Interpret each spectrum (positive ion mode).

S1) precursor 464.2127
57.0344 97 C3H5O+
71.0499 719 C4H7O+
75.0448 44 C3H7O2+
83.0498 86 C5H7O+
85.0291 999 C4H5O2+
111.0444 49 C6H7O2+
121.0652 110 C8H9O+
127.0393 55 C6H7O3+
129.0548 435 C6H9O3+
145.0498 40 C6H9O4+
147.0652 258 C6H11O4+
164.0921 55 C6H14NO4+
187.0754 53 C12H11O2+
205.0860 53 C12H13O3+
What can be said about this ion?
[M+NH4]+ of C20H30O11; a weak lead is CC1OC(OCC2OC(OCCc3ccc(O)cc3)C(O)C(O)C2O)C(O)C(O)C1O or something close to it. Estimated probability 0.51. CE 27.5.
Chance of each structure for C20H30O11 [M+NH4]+: crosatoside B, CC1OC(OC2C(OCCc3ccc(O)cc3)OC(CO)C(O)C2O)C(O)C(O)C1O 8% | CC1OC(OCC2OC(Oc3ccc(CCO)cc3)C(O)C(O)C2O)C(O)C(O)C1O 7% | CC1OC(OCC2OC(OCCc3ccc(O)cc3)C(O)C(O)C2O)C(O)C(O)C1O 5% | other 80%

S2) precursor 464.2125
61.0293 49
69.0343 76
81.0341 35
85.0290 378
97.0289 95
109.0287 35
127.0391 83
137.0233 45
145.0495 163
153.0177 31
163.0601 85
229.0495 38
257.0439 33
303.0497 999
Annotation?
Ion formula C20H34NO11+; adduct and structure open. Much of the strong signal is not assigned to this ion. CE 27.5.

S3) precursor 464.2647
67.0551 148 C5H7+
81.0707 263 C6H9+
91.0549 125 C7H7+
93.0703 128 C7H9+
95.0861 127 C7H11+
126.0217 201
137.0600 188 C8H9O2+
323.1278 129
332.1252 155 C18H20O6+•
337.1431 291
369.1691 315 C22H25O5+ (C3H13NO2 lost)
370.1758 241
401.1964 999 C23H29O6+ (C2H9NO lost)
405.2042 129
Annotation?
Best ion formula, uncertain: C25H38NO7+. Estimated probability 0.83. CE 27.5.

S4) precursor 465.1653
123.0443 556 C7H7O2+
139.0390 999 C7H7O3+
144.0807 231 C10H10N+
151.0390 425 C8H7O3+
268.0965 242 C16H14NO3+
280.0968 292 C17H14NO3+
292.0965 328 C18H14NO3+
298.1078 203 C17H16NO4+
303.0497 326 C15H11O7+
310.1073 527 C18H16NO4+
327.1335 309 C18H19N2O4+
420.1440 294 C24H22NO6+ (CH3NO lost)
430.1281 216 C25H20NO6+ (H2O + NH3 lost)
448.1389 773 C25H22NO7+ (NH3 lost)
Which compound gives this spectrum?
Likely formula C25H24N2O7 ([M+H]+, ion C25H25N2O7+). Estimated probability 0.88. CE 27.5.

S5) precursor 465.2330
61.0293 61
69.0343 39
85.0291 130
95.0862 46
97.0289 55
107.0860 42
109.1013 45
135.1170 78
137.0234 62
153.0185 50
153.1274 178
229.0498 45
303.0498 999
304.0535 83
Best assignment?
Best ion formula, uncertain: C21H37O11+. Much of the strong signal is not assigned to this ion. CE 27.5.

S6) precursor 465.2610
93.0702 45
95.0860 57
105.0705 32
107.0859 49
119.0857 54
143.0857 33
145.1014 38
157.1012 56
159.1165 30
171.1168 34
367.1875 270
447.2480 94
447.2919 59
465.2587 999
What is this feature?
Low-mass fragments fit 171.1168 C13H15+, 157.1012 C12H13+, 145.1014 C11H13+, 143.0857 C11H11+, 119.0857 C9H11+, 107.0859 C8H11+, 105.0705 C8H9+, 95.0860 C7H11+, 93.0702 C7H9+. CE 27.5.

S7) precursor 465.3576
67.0550 554 C5H7+
69.0706 546 C5H9+
81.0705 534 C6H9+
83.0498 624 C5H7O+
93.0704 519 C7H9+
95.0861 902 C7H11+
105.0702 508 C8H9+
109.1015 515 C8H13+
111.0444 999 C6H7O2+
119.0857 650 C9H11+
157.1015 490 C12H13+
165.0552 557 C9H9O3+
183.0653 607 C9H11O4+
447.2887 749
Identity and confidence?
Likely formula C28H48O5 ([M+H]+, ion C28H49O5+). Estimated probability 0.73. CE 27.5.

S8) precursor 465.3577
55.0551 305 C4H7+
67.0550 231 C5H7+
69.0707 451 C5H9+
81.0706 353 C6H9+
83.0862 297 C6H11+
93.0705 196 C7H9+
95.0860 357 C7H11+
105.0703 221 C8H9+
107.0859 209 C8H11+
109.1016 243 C8H13+
145.1014 182 C11H13+
151.0754 189 C9H11O2+
167.0704 999 C9H11O3+
429.3339 293
Identity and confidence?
Likely formula C28H48O5 ([M+H]+, ion C28H49O5+). Estimated probability 0.84. CE 27.5.

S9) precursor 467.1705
55.0551 914 C4H7+
83.0498 999 C5H7O+
263.0703 121 C17H11O3+
277.0847 158
279.0640 105
292.0729 122 C18H12O4+•
293.0807 319 C18H13O4+
307.0960 366
308.1039 405 C19H16O4+•
309.1100 171
310.0834 160 C18H14O5+•
335.0912 238 C20H15O5+
339.1227 118 C20H19O5+
367.1175 255 C21H19O6+
Identity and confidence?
Best ion formula, uncertain: C26H27O8+. Estimated probability 0.60. CE 27.5.

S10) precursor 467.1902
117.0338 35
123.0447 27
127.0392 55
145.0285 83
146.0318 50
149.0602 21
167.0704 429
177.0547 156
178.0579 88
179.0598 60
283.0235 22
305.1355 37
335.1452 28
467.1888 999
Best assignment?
Low-mass fragments fit 127.0392 C6H7O3+, 123.0447 C7H7O2+. CE 27.5.

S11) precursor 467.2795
67.0551 426 C5H7+
81.0705 386 C6H9+
83.0499 448 C5H7O+
91.0547 361 C7H7+
93.0704 590 C7H9+
95.0860 732 C7H11+
105.0704 622 C8H9+
107.0858 434 C8H11+
119.0857 534 C9H11+
123.0806 400 C8H11O+
145.1011 390 C11H13+
157.1014 444 C12H13+
431.2564 807
449.2657 999
What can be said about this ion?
Best ion formula, uncertain: C29H39O5+. Estimated probability 0.77. CE 27.5.

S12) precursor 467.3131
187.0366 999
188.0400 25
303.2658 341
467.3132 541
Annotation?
Tentative formulas, best first: C28H44NaO4+, score 0.13. CE 27.5.

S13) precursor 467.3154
57.0708 335 C4H9+
67.0550 999 C5H7+
81.0705 427 C6H9+
93.0704 290 C7H9+
95.0861 883 C7H11+
105.0704 275 C8H9+
107.0859 327 C8H11+
109.1016 822 C8H13+
119.0859 288 C9H11+
121.1015 237 C9H13+
145.1009 241 C11H13+
159.1166 235 C12H15+
449.3066 297 C30H41O3+ (H2O lost)
467.3136 449 precursor
Best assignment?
Best ion formula, uncertain: C30H43O4+. The call may need more than this one scan. Estimated probability 0.71. CE 27.5.

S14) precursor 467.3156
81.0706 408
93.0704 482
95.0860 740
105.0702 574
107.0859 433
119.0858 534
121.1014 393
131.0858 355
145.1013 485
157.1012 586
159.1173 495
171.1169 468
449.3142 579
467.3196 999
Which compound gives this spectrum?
Low-mass fragments fit 171.1169 C13H15+, 159.1173 C12H15+, 157.1012 C12H13+, 145.1013 C11H13+, 131.0858 C10H11+, 121.1014 C9H13+, 119.0858 C9H11+, 107.0859 C8H11+, 105.0702 C8H9+, 95.0860 C7H11+, 93.0704 C7H9+. CE 27.5.

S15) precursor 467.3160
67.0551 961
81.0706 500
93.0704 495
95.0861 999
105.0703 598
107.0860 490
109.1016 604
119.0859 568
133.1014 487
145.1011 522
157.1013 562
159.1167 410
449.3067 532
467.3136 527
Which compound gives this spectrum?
Mass differences fit H2O to 449.3067. Low-mass fragments fit 159.1167 C12H15+, 157.1013 C12H13+, 145.1011 C11H13+, 133.1014 C10H13+, 119.0859 C9H11+, 109.1016 C8H13+, 107.0860 C8H11+, 105.0703 C8H9+, 95.0861 C7H11+, 93.0704 C7H9+. CE 27.5.

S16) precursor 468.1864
67.0549 66 C5H7+
95.0497 110 C6H7O+
97.0652 271 C6H9O+
160.0520 87
161.0596 286 C10H9O2+
163.0389 366 C9H7O3+
173.0596 75 C11H9O2+
189.0910 412 C12H13O2+
213.0904 146 C14H13O2+
215.0703 425 C13H11O3+
217.0857 134 C13H13O3+
231.1008 84
259.0966 999 C15H15O4+
277.1073 125 C15H17O5+
Annotation?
Best ion formula, uncertain: C22H30NO10+. Estimated probability 0.83. CE 27.5.

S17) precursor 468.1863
97.0653 377 C6H9O+
161.0595 320 C10H9O2+
163.0389 480 C9H7O3+
167.0854 171 C13H11+
175.0751 124 C11H11O2+
185.0593 114 C12H9O2+
189.0911 213 C12H13O2+
195.0807 230 C14H11O+
213.0909 403 C14H13O2+
215.0701 256 C13H11O3+
217.0859 160 C13H13O3+
231.1015 201 C14H15O3+
241.0856 352 C15H13O3+
259.0966 999 C15H15O4+
What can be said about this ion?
Likely formula C22H26O10 ([M+NH4]+, ion C22H30NO10+). Estimated probability 0.80. CE 27.5.

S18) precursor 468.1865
95.0497 184 C6H7O+
97.0653 390 C6H9O+
161.0598 319 C10H9O2+
163.0390 505 C9H7O3+
167.0856 144 C13H11+
175.0747 145 C11H11O2+
189.0911 252 C12H13O2+
195.0807 217 C14H11O+
213.0911 433 C14H13O2+
215.0702 279 C13H11O3+
217.0860 169 C13H13O3+
231.1013 213 C14H15O3+
241.0856 250 C15H13O3+
259.0964 999 C15H15O4+
Annotation?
Likely formula C22H26O10 ([M+NH4]+, ion C22H30NO10+). Estimated probability 0.80. CE 27.5.

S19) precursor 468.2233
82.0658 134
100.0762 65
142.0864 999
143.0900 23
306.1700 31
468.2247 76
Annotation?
Tentative formulas, best first: C23H34NO9+, score 0.67. Low-mass fragments fit 142.0864 C7H12NO2+, 100.0762 C5H10NO+. CE 27.5.

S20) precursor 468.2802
71.0499 265 C4H7O+
81.0705 276 C6H9+
85.0290 410 C4H5O2+
93.0706 337 C7H9+
105.0550 272 C4H9O3+
109.1016 508 C8H13+
121.1014 312 C9H13+
127.1119 600 C8H15O+
139.1119 308 C9H15O+
149.1327 277 C11H17+
157.1224 318 C9H17O2+
167.1432 999 C11H19O+
253.1797 314 C15H25O3+
259.0969 282
Annotation?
Likely formula C21H38O10 ([M+NH4]+, ion C21H42NO10+). Estimated probability 0.77. CE 27.5.

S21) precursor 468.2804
55.0551 229 C4H7+
57.0344 236 C3H5O+
57.0708 272 C4H9+
69.0343 361 C4H5O+
69.0707 263 C5H9+
73.0292 481 C3H5O2+
83.0862 999 C6H11+
85.0291 892 C4H5O2+
97.0290 509 C5H5O2+
115.0393 281 C5H7O3+
127.0390 262 C6H7O3+
133.0497 317 C5H9O4+
145.0496 292 C6H9O4+
157.1588 700 C10H21O+
Best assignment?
[M+NH4]+ of C21H38O10; a weak lead is CC(C)=CCCC(C)CCOC1OC(COC2OCC(O)C(O)C2O)C(O)C(O)C1O or something close to it. Estimated probability 0.50. CE 27.5.
Chance of each structure for C21H38O10 [M+NH4]+: CC(C)=CCCC(C)CCOC1OC(COC2OCC(O)C(O)C2O)C(O)C(O)C1O 17% | other 83%

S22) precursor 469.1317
123.0442 21 C7H7O2+
161.0593 23 C10H9O2+
175.0760 22 C11H11O2+
187.0755 32 C12H11O2+
189.0903 28
201.0915 20 C13H13O2+
213.0906 23 C14H13O2+
217.0865 24 C13H13O3+
231.1014 23 C14H15O3+
259.0971 41 C15H15O4+
260.1001 19
277.1073 151 C15H17O5+
317.0846 132 C11H18NaO9+
469.1307 999 precursor
What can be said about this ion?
Best ion formula, uncertain: C19H26NaO12+. Estimated probability 0.63. CE 27.5.

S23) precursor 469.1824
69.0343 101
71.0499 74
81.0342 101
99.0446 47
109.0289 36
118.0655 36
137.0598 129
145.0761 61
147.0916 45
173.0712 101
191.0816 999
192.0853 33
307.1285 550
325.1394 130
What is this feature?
Tentative formulas, best first: C21H29N2O10+, score 0.12. Low-mass fragments fit 145.0761 C9H9N2+. CE 27.5.

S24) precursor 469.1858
55.0551 219 C4H7+
81.0706 84 C6H9+
83.0498 305 C5H7O+
95.0860 142 C7H11+
105.0702 134 C8H9+
107.0859 114 C8H11+
119.0859 87 C9H11+
239.0338 246
251.0338 326
252.0410 122
266.0571 177 C16H10O4+•
267.0283 135
282.0519 196 C16H10O5+•
297.0758 999 C17H13O5+
Best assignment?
Best ion formula, uncertain: C26H29O8+. Estimated probability 0.60. CE 27.5.

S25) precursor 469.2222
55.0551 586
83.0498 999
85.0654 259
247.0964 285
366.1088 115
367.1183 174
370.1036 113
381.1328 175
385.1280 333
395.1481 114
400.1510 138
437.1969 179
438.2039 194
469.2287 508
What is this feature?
Mass differences fit CH4O to 437.1969. Low-mass fragments fit 85.0654 C5H9O+. CE 27.5.

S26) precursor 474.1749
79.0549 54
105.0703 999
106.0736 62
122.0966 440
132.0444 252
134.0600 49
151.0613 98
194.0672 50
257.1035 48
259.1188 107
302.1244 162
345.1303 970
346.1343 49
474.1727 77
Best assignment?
Low-mass fragments fit 151.0613 C6H7N4O+, 122.0966 C8H12N+, 105.0703 C8H9+, 79.0549 C6H7+. CE 27.5.

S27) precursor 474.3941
55.0550 376 C4H7+
67.0549 501 C5H7+
69.0706 435 C5H9+
81.0707 758 C6H9+
83.0496 309 C5H7O+
93.0704 633 C7H9+
95.0861 814 C7H11+
105.0702 653 C8H9+
107.0861 837 C8H11+
109.1015 639 C8H13+
119.0856 608 C9H11+
133.1014 381 C10H13+
147.1165 355 C11H15+
415.2632 999
Identity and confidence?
Likely formula C30H48O3 ([M+NH4]+, ion C30H52NO3+). Estimated probability 1.00. CE 27.5.
Chance of each structure for C30H48O3 [M+NH4]+: Bryonolic acid, CC1(C(=O)O)CCC2(C)CCC3(C)C4=C(CCC3(C)C2C1)C1(C)CCC(O)C(C)(C)C1CC4 16% | Katonic acid, CC1(C(=O)O)CCC2(C)CCC3(C)C(=CCC4C5(C)CCC(O)C(C)(C)C5CCC43C)C2C1 9% | Trametenolic acid, CC(C)=CCCC(C(=O)O)C1CCC2(C)C3=C(CCC12C)C1(C)CCC(O)C(C)(C)C1CC3 4% | other 71%

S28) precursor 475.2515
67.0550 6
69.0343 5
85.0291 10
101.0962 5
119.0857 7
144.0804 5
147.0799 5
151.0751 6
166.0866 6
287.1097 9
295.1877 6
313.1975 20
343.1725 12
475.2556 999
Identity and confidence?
Mass differences fit C6H12O6 to 295.1877. Low-mass fragments fit 166.0866 C9H12NO2+, 119.0857 C9H11+, 101.0962 C6H13O+. CE 27.5.

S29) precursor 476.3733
67.0551 219 C5H7+
69.0707 224 C5H9+
81.0706 568 C6H9+
95.0860 540 C7H11+
105.0704 204 C8H9+
119.0859 258 C9H11+
123.1171 224 C9H15+
133.1016 227 C10H13+
151.0756 445 C9H11O2+
157.1012 207 C12H13+
167.0702 999 C9H11O3+
427.3188 277
445.3302 768
459.2522 242
What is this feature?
Likely formula C29H46O4 ([M+NH4]+, ion C29H50NO4+). Estimated probability 0.78. CE 27.5.

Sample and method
Organism listed for the study: Schisandra chinensis
MS platform: Q Exactive
Title: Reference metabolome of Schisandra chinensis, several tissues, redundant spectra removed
